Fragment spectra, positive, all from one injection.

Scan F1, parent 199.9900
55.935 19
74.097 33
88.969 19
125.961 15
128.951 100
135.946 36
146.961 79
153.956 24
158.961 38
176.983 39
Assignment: Reads as inorganic or metal-containing ion. (p = 0.80). Eluted at 8.5 min.

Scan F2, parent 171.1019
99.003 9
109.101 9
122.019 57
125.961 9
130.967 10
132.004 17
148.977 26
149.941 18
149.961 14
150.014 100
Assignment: Composition C9H15O3+; not identified further. This scan alone may not settle the call. Some main peaks are unassigned, so the spectrum may be mixed. Eluted at 8.5 min.

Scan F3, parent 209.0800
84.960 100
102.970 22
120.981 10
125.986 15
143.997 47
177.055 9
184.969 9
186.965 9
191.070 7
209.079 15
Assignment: Composition C11H13O4+; not identified further. This scan alone may not settle the call. Some main peaks are unassigned, so the spectrum may be mixed. Eluted at 8.5 min.

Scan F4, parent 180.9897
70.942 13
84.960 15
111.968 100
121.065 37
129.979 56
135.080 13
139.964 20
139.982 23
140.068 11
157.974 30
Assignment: Reads as calcium adduct ion (CaC3H6N2O3Na+). (p = 0.59). Eluted at 8.5 min.

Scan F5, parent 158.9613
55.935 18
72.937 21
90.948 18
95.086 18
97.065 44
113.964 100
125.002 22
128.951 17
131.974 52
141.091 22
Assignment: Reads as iron adduct ion (FeC3H5NO3+). (p = 0.97). Eluted at 8.5 min.

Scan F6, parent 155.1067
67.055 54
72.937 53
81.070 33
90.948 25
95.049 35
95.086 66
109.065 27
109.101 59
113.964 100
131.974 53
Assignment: Composition C9H15O2+; not identified further. (p = 1.00). Eluted at 8.5 min.
Structure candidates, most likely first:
- 0.05 5-pentyl-3H-furan-2-one, CCCCCC1=CCC(=O)O1 as [M+H]+
- 0.05 4-oxononanoic acid, CCCCCC(=O)CCC(=O)O as [M+H-H2O]+
- 0.90 other
Assigned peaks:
- 67.055 C5H7+
- 81.070 C6H9+
- 95.049 C6H7O+
- 95.086 C7H11+
- 109.065 C7H9O+
- 109.101 C8H13+

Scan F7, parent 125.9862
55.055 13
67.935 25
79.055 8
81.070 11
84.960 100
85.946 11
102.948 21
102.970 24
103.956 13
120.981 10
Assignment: Reads as inorganic or metal-containing ion. This scan alone may not settle the call. (p = 0.78). Eluted at 8.5 min.

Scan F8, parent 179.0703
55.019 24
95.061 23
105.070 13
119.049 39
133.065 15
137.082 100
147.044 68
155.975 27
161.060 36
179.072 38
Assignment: Composition C10H11O3+; not identified further. (p = 1.00). Eluted at 8.5 min.
Assigned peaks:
- 55.019 C3H3O+
- 105.070 C8H9+
- 119.049 C8H7O+
- 133.065 C9H9O+
- 147.044 C9H7O2+
- 161.060 C10H9O2+
- 179.072 precursor

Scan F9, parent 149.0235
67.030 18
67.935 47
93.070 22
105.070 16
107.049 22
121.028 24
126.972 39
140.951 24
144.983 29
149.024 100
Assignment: Composition C8H5O3+; not identified further. This scan alone may not settle the call. Some main peaks are unassigned, so the spectrum may be mixed. Eluted at 8.5 min.

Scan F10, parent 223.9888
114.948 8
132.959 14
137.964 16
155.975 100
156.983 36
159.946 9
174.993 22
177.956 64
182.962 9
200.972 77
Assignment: Reads as inorganic or metal-containing ion. (p = 0.80). Eluted at 8.5 min.

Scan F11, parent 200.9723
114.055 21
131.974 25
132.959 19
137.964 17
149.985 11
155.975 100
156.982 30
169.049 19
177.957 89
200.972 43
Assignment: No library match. No formula scored well. Precursor loses CO2 to 156.982. Eluted at 8.5 min.

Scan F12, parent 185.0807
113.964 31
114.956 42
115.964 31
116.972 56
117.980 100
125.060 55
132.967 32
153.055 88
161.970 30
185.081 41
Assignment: C9H13O4+; most likely C9H12O4 as [M+H]+. No structure assigned. Some main peaks are unassigned, so the spectrum may be mixed. Eluted at 8.5 min.

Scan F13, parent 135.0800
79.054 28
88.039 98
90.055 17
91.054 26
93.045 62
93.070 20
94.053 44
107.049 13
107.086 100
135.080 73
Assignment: Composition C9H11O+; not identified further. This scan alone may not settle the call. Eluted at 8.5 min.

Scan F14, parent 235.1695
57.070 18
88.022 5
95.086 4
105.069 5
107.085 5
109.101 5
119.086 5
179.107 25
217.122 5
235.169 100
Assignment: Likely 3,5-Ditert-butyl-4-hydroxybenzaldehyde, CC(C)(C)c1cc(C=O)cc(C(C)(C)C)c1O or a close isomer (C15H22O2, [M+H]+). (p = 0.80). Eluted at 8.6 min.
Structure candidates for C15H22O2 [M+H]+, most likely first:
- 0.40 3,5-Ditert-butyl-4-hydroxybenzaldehyde, CC(C)(C)c1cc(C=O)cc(C(C)(C)C)c1O
- 0.09 3,5-Di-tert-butylsalicylaldehyde, CC(C)(C)c1cc(C=O)c(O)c(C(C)(C)C)c1
- 0.51 other
Assigned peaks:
- 57.070 C4H9+
- 95.086 C7H11+
- 105.069 C8H9+
- 107.085 C8H11+
- 109.101 C8H13+
- 119.086 C9H11+
- 179.107 C11H15O2+
- 235.169 precursor

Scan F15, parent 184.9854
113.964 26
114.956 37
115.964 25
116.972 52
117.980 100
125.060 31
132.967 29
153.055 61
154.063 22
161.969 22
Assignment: Reads as inorganic or metal-containing ion. This scan alone may not settle the call. (p = 0.78). Eluted at 8.6 min.

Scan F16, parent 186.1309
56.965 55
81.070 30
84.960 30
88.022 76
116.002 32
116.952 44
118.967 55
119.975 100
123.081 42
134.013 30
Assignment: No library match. No formula scored well. By mass alone: 81.070 C6H9+. Eluted at 8.6 min.

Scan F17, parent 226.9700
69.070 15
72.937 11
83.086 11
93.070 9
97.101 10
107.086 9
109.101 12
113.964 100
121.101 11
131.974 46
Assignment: Reads as iron adduct ion (FeC7H9NO2S+). (p = 0.55). Eluted at 8.6 min.

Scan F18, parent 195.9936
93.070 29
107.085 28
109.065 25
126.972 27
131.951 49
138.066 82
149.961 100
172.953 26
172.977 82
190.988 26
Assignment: Reads as inorganic or metal-containing ion. (p = 0.80). Eluted at 8.6 min.

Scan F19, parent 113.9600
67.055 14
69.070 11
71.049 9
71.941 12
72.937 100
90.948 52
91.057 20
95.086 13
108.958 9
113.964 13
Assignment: Reads as inorganic or metal-containing ion. This scan alone may not settle the call. (p = 0.78). Eluted at 8.6 min.

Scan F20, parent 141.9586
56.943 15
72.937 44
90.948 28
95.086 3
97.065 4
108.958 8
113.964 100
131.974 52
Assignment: Reads as inorganic or metal-containing ion. (p = 0.80). Eluted at 8.6 min.

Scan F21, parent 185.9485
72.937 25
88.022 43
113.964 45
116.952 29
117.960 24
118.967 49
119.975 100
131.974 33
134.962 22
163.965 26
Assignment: Reads as inorganic or metal-containing ion. (p = 0.80). Eluted at 8.7 min.

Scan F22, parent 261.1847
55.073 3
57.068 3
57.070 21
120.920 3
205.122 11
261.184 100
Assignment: Best ion formula, uncertain: C17H25O2+. (p = 0.89). Eluted at 8.7 min.
Structure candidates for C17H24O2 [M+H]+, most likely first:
- 0.22 CC(C)(C)c1cc(CC(=O)O)c2c(c1)C(C)(C)CC2
- 0.05 CC(=O)c1cc(C(C)(C)C)c2c(c1)C(C)(C)CCO2
- 0.04 CCC(C)OC(=O)C1CC2CC1C1C3C=CC(C3)C21
- 0.69 other
Assigned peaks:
- 57.070 C4H9+
- 205.122 C13H17O2+
- 261.184 precursor

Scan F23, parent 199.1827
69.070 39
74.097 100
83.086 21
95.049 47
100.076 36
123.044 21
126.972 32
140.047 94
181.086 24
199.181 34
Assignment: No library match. No formula scored well. By mass alone: 83.086 C6H11+, 74.097 C4H12N+, 69.070 C5H9+. Eluted at 8.7 min.

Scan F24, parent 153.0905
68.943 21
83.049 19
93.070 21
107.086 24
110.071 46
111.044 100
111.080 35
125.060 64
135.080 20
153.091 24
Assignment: Best ion formula, uncertain: C9H13O2+. (p = 0.78). Eluted at 8.8 min.
Assigned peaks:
- 83.049 C5H7O+
- 93.070 C7H9+
- 107.086 C8H11+
- 111.044 C6H7O2+
- 111.080 C7H11O+
- 125.060 C7H9O2+
- 135.080 C9H11O+
- 153.091 precursor

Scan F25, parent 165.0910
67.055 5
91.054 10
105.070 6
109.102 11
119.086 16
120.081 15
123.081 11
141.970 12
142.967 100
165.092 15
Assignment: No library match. No formula scored well. Precursor loses C2H2O to 123.081, CH2O2 to 119.086. By mass alone: 123.081 C8H11O+, 120.081 C8H10N+, 119.086 C9H11+, 109.102 C8H13+, 105.070 C8H9+, 91.054 C7H7+, 67.055 C5H7+. Often a marker: 120.081 (phenylalanine immonium); isomers are possible. Eluted at 8.8 min.

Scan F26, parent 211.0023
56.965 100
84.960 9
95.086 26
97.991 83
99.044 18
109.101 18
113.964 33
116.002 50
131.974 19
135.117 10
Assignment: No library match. No formula scored well. By mass alone: 99.044 C5H7O2+. Eluted at 8.8 min.

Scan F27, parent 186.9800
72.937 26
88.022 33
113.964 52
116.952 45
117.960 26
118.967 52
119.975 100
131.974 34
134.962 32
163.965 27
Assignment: Reads as inorganic or metal-containing ion. (p = 0.80). Eluted at 8.8 min.

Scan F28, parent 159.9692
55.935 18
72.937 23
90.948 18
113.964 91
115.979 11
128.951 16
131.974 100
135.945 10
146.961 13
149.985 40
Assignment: Reads as inorganic or metal-containing ion. (p = 0.80). Eluted at 8.9 min.

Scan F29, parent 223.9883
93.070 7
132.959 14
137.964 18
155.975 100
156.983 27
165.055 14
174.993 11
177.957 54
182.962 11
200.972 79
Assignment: Reads as inorganic or metal-containing ion. (p = 0.80). Eluted at 8.9 min.

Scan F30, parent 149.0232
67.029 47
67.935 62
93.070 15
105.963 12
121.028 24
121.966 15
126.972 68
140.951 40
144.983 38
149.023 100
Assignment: Best ion formula, uncertain: C8H5O3+. This scan alone may not settle the call. Some main peaks are unassigned, so the spectrum may be mixed. Eluted at 8.9 min.

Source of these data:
MS platform: Q Exactive
Method: C18 positive ESI, Q Exactive
Run type: blank
Study: Amerindians UrbanizationGradient
Accession: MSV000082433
